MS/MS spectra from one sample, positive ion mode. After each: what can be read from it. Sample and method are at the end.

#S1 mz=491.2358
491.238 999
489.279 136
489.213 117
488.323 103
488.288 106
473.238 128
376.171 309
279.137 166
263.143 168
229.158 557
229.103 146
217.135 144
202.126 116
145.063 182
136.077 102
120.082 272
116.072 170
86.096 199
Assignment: Best ion formula, uncertain: C24H35N4O5S+. A better scan would help confirm this. (p = 0.81). Retention time: 3.5 min.
Chance of each structure for C24H34N4O5S [M+H]+: CSCCC(N)C(=O)N1CCCC1C(=O)NC(Cc1ccccc1)C(=O)N1CCCC1C(=O)O (in silico), p=8%; CSCCC(NC(=O)C1CCCN1)C(=O)NC(Cc1ccccc1)C(=O)N1CCCC1C(=O)O (in silico), p=3%; none of these, p=89%
Peak assignments: 86.096 = C5H12N+; 116.072 = C5H10NO2+; 120.082 = C8H10N+; 136.077 = C8H10NO+; 145.063 = C5H9N2O3+; 217.135 = C13H17N2O+; 229.158 = C11H21N2O3+; 491.238 = C24H35N4O5S+ (precursor)

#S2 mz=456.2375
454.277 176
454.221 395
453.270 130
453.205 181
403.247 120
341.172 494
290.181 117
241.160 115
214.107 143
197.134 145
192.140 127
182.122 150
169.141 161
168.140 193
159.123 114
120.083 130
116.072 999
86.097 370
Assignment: By mass alone: 116.072 C5H10NO2+, 86.097 C5H12N+. Often a marker: 86.097 (leucine or isoleucine immonium); isomers are possible. Retention time: 3.6 min.

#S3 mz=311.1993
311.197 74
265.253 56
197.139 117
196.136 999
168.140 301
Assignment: Ion C16H27N2O4+, likely [M+H]+ of C16H26N2O4; structure open. Likely class: Carboxylic acids and derivatives. (p = 0.81). Retention time: 3.6 min.
Chance of each structure for C16H26N2O4 [M+H]+: CC(C)(C)CC(=O)N1CCCC1C(=O)N1CCC(C(=O)O)C1, p=13%; CCCCCC(=O)N1CCCC1C(=O)N1CCCC1C(=O)O (in silico), p=6%; none of these, p=81%
Peak assignments: 168.140 = C10H18NO+ loss of C6H9NO3; 196.136 = C11H18NO2+ loss of C5H9NO2; 311.197 = C16H27N2O4+ (precursor)

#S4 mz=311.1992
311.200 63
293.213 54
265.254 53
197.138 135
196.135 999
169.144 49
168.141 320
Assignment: Ion C16H27N2O4+, likely [M+H]+ of C16H26N2O4; structure open. Likely class: Carboxylic acids and derivatives. (p = 0.80). Retention time: 3.6 min.
Chance of each structure for C16H26N2O4 [M+H]+: CC(C)(C)CC(=O)N1CCCC1C(=O)N1CCC(C(=O)O)C1, p=13%; CCCCCC(=O)N1CCCC1C(=O)N1CCCC1C(=O)O (in silico), p=6%; none of these, p=81%
Peak assignments: 168.141 = C10H18NO+ loss of C6H9NO3; 196.135 = C11H18NO2+ loss of C5H9NO2; 311.200 = C16H27N2O4+ (precursor)

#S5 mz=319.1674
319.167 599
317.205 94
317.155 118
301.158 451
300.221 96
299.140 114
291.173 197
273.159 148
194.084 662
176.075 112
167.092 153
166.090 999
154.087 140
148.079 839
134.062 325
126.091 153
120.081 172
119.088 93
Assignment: Ion C17H23N2O4+, likely [M+H]+ of C17H22N2O4; structure open. Retention time: 3.6 min.

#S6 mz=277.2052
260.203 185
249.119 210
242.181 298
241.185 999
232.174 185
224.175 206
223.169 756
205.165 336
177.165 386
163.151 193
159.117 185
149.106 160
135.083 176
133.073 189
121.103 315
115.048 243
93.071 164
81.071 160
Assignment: Best ion formula, uncertain: C14H29O5+. A better scan would help confirm this. Much of the strong signal is not assigned to this ion. Retention time: 3.7 min.

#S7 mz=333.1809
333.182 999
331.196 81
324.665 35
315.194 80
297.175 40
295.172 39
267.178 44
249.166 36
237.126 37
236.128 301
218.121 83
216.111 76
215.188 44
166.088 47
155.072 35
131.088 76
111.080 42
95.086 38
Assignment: Ion C16H26N2NaO4+, likely [M+Na]+ of C16H26N2O4; structure open. A better scan would help confirm this. (p = 0.75). Retention time: 3.6 min.
Peak assignments: 131.088 = C10H11+; 155.072 = C8H11O3+ loss of C8H15N2NaO; 166.088 = C9H12NO2+ loss of C7H14NNaO2; 218.121 = C13H16NO2+ loss of C3H10NNaO2; 333.182 = C16H26N2NaO4+ (precursor)

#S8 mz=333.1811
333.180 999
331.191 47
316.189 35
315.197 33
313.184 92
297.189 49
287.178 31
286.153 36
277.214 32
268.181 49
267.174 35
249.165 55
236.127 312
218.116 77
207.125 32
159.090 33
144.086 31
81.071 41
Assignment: Best ion formula, uncertain: C16H26N2NaO4+. A better scan would help confirm this. (p = 0.90). Retention time: 3.6 min.
Peak assignments: 81.071 = C6H9+; 159.090 = C8H12N2Na+ loss of C8H14O4; 218.116 = C11H17NNaO2+ loss of C5H9NO2; 236.127 = C11H19NNaO3+ loss of C5H7NO; 267.174 = C14H23N2O3+ loss of C2H3NaO; 287.178 = C15H24N2NaO2+ loss of CH2O2; 333.180 = C16H26N2NaO4+ (precursor)

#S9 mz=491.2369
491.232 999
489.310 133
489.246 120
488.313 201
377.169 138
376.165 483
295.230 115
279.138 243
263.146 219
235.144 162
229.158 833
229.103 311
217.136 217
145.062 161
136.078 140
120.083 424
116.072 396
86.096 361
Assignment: Ion C24H35N4O5S+, likely [M+H]+ of C24H34N4O5S; structure open. A better scan would help confirm this. (p = 0.76). Retention time: 3.5 min.
Chance of each structure for C24H34N4O5S [M+H]+: CSCCC(N)C(=O)N1CCCC1C(=O)NC(Cc1ccccc1)C(=O)N1CCCC1C(=O)O (in silico), p=12%; none of these, p=88%
Peak assignments: 86.096 = C5H12N+; 116.072 = C5H10NO2+; 120.083 = C8H10N+; 145.062 = C5H9N2O3+; 295.230 = C18H31O3+ loss of C6H4N4O2S; 491.232 = C24H35N4O5S+ (precursor)

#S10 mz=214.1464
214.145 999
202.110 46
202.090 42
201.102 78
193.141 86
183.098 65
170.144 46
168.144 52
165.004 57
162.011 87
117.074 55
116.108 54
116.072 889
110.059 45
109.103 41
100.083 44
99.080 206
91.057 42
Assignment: Ion C11H20NO3+, likely [M+H]+ of C11H19NO3; structure open. Likely class: Carboxylic acids and derivatives. (p = 0.81). Retention time: 3.6 min.
Peak assignments: 99.080 = C6H11O+ loss of C5H9NO2; 109.103 = C8H13+ loss of C3H7NO3; 116.072 = C5H10NO2+ loss of C6H10O; 116.108 = C6H14NO+ loss of C5H6O2; 214.145 = C11H20NO3+ (precursor)

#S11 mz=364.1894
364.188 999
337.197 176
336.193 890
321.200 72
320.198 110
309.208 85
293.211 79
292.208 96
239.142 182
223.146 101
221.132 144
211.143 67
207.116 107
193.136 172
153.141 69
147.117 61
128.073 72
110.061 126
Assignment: Composition C18H26N3O5+; not identified further. A better scan would help confirm this. (p = 0.90). Retention time: 3.5 min.
Peak assignments: 110.061 = C6H8NO+; 128.073 = C6H10NO2+; 147.117 = C11H15+; 153.141 = C9H17N2+; 193.136 = C11H17N2O+ loss of C7H9NO4; 207.116 = C11H15N2O2+ loss of C7H11NO3; 211.143 = C11H19N2O2+ loss of C7H7NO3; 223.146 = C12H19N2O2+ loss of C6H7NO3; 239.142 = C12H19N2O3+ loss of C6H7NO2; 320.198 = C17H26N3O3+ loss of CO2; 336.193 = C17H26N3O4+ loss of CO; 364.188 = C18H26N3O5+ (precursor)

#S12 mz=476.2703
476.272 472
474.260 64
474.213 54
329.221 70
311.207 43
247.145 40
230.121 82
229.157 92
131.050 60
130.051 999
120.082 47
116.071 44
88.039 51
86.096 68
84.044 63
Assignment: By mass alone: 88.039 C3H6NO2+, 86.096 C5H12N+. Retention time: 3.6 min.

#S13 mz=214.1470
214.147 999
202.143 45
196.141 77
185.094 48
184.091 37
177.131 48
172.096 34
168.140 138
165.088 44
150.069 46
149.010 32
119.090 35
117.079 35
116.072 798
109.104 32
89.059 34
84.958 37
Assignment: Ion C11H20NO3+, likely [M+H]+ of C11H19NO3; structure open. Likely class: Carboxylic acids and derivatives. A better scan would help confirm this. (p = 0.89). Retention time: 3.7 min.
Peak assignments: 116.072 = C5H10NO2+ loss of C6H10O; 168.140 = C10H18NO+ loss of CH2O2; 214.147 = C11H20NO3+ (precursor)

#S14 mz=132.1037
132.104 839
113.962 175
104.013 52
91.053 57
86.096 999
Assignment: Ion C6H14NO2+, likely [M+H]+ of C6H13NO2; structure open. Likely class: Carboxylic acids and derivatives. (p = 0.79). Retention time: 3.7 min.
Chance of each structure for C6H13NO2 [M+H]+: Leucine, CC(C)CC(N)C(=O)O, p=36%; none of these, p=64%
Peak assignments: 86.096 = C5H12N+ loss of CH2O2; 132.104 = C6H14NO2+ (precursor)

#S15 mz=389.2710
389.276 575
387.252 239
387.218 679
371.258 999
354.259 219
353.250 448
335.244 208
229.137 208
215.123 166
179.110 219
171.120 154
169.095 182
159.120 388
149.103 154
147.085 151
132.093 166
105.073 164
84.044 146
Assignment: Best ion formula, uncertain: C24H37O4+. Retention time: 3.7 min.

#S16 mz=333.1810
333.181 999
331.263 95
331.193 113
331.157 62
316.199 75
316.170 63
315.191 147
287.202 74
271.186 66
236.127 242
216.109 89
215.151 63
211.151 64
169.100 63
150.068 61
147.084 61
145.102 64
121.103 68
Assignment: Best ion formula, uncertain: C16H26N2NaO4+. A better scan would help confirm this. Retention time: 3.7 min.

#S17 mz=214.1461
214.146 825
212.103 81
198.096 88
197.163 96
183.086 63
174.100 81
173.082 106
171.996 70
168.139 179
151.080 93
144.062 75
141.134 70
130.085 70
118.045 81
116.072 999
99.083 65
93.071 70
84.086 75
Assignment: Ion C11H20NO3+, likely [M+H]+ of C11H19NO3; structure open. Likely class: Carboxylic acids and derivatives. (p = 0.78). Retention time: 3.5 min.
Peak assignments: 93.071 = C7H9+ loss of C4H11NO3; 99.083 = C6H11O+ loss of C5H9NO2; 116.072 = C5H10NO2+ loss of C6H10O; 168.139 = C10H18NO+ loss of CH2O2; 214.146 = C11H20NO3+ (precursor)

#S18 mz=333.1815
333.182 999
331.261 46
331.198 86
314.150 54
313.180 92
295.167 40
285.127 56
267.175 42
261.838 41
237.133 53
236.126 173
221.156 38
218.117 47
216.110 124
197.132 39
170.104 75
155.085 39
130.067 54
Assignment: Best ion formula, uncertain: C16H26N2NaO4+. A better scan would help confirm this. (p = 0.77). Retention time: 3.6 min.
Peak assignments: 130.067 = C9H8N+; 221.156 = C14H21O2+ loss of C2H5N2NaO2; 236.126 = C11H19NNaO3+ loss of C5H7NO; 267.175 = C14H23N2O3+ loss of C2H3NaO; 333.182 = C16H26N2NaO4+ (precursor)

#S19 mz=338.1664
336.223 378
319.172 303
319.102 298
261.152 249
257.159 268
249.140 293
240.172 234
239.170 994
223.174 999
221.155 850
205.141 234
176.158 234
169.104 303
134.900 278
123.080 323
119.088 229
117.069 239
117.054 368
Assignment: By mass alone: 117.054 C5H9O3+. Retention time: 3.7 min.

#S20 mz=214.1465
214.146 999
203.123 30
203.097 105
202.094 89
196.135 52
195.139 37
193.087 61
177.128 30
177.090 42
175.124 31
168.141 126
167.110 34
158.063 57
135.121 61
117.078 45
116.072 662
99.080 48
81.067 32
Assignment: Best ion formula, uncertain: C11H20NO3+. Likely class: Carboxylic acids and derivatives. (p = 0.59). Retention time: 3.7 min.
Peak assignments: 99.080 = C6H11O+ loss of C5H9NO2; 116.072 = C5H10NO2+ loss of C6H10O; 168.141 = C10H18NO+ loss of CH2O2; 196.135 = C11H18NO2+ loss of H2O; 214.146 = C11H20NO3+ (precursor)

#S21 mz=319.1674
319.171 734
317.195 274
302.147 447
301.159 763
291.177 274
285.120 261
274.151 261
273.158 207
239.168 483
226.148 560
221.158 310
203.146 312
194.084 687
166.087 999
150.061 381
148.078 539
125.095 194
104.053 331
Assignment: Ion C17H23N2O4+, likely [M+H]+ of C17H22N2O4; structure open. A better scan would help confirm this. (p = 0.76). Retention time: 3.7 min.
Chance of each structure for C17H22N2O4 [M+H]+: CCc1c(Cc2[nH]c(C(=O)O)c(C)c2CC)[nH]c(C(=O)O)c1C, p=10%; none of these, p=90%
Peak assignments: 148.078 = C9H10NO+ loss of C8H13NO3; 166.087 = C9H12NO2+ loss of C8H11NO2; 194.084 = C10H12NO3+ loss of C7H11NO; 203.146 = C14H19O+ loss of C3H4N2O3; 301.159 = C17H21N2O3+ loss of H2O; 319.171 = C17H23N2O4+ (precursor)

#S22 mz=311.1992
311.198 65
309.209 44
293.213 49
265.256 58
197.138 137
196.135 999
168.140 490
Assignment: Ion C16H27N2O4+, likely [M+H]+ of C16H26N2O4; structure open. Likely class: Carboxylic acids and derivatives. (p = 0.81). Retention time: 3.6 min.
Chance of each structure for C16H26N2O4 [M+H]+: CC(C)(C)CC(=O)N1CCCC1C(=O)N1CCC(C(=O)O)C1, p=13%; CCCCCC(=O)N1CCCC1C(=O)N1CCCC1C(=O)O (in silico), p=6%; none of these, p=81%
Peak assignments: 168.140 = C10H18NO+ loss of C6H9NO3; 196.135 = C11H18NO2+ loss of C5H9NO2; 311.198 = C16H27N2O4+ (precursor)

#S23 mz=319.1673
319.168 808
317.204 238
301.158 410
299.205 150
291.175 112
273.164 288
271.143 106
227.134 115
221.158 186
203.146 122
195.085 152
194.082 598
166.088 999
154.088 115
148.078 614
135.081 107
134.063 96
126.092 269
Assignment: Ion C17H23N2O4+, likely [M+H]+ of C17H22N2O4; structure open. (p = 0.88). Retention time: 3.6 min.
Peak assignments: 126.092 = C7H12NO+ loss of C10H11NO3; 134.063 = C8H8NO+ loss of C9H15NO3; 135.081 = C9H11O+ loss of C8H12N2O3; 148.078 = C9H10NO+ loss of C8H13NO3; 154.088 = C8H12NO2+ loss of C9H11NO2; 166.088 = C9H12NO2+ loss of C8H11NO2; 194.082 = C10H12NO3+ loss of C7H11NO; 203.146 = C14H19O+ loss of C3H4N2O3; 221.158 = C14H21O2+ loss of C3H2N2O2; 273.164 = C16H21N2O2+ loss of CH2O2; 291.175 = C16H23N2O3+ loss of CO; 301.158 = C17H21N2O3+ loss of H2O; 319.168 = C17H23N2O4+ (precursor)

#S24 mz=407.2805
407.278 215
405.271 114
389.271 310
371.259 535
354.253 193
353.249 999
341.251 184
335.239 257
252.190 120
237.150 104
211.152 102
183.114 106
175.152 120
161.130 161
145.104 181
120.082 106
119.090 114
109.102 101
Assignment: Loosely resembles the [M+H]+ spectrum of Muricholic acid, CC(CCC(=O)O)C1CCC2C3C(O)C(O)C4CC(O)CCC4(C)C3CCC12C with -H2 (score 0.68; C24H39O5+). Neutral losses: H2O to 389.271, 2 H2O to 371.259, 3 H2O to 353.249. Retention time: 3.7 min.

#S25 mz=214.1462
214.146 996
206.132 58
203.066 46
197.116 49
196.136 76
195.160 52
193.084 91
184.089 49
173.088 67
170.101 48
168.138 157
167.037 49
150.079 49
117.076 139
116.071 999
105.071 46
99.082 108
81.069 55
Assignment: Ion C11H20NO3+, likely [M+H]+ of C11H19NO3; structure open. (p = 0.84). Retention time: 3.6 min.
Peak assignments: 81.069 = C6H9+ loss of C5H11NO3; 99.082 = C6H11O+ loss of C5H9NO2; 105.071 = C8H9+ loss of C3H11NO3; 116.071 = C5H10NO2+ loss of C6H10O; 168.138 = C10H18NO+ loss of CH2O2; 196.136 = C11H18NO2+ loss of H2O; 214.146 = C11H20NO3+ (precursor)

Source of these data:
Species: Mus musculus
MS platform: maXis
Preparation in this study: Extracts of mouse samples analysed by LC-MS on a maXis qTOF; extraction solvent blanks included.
This injection: genotype: Cd8a knockout; model: MUP-uPA
Project: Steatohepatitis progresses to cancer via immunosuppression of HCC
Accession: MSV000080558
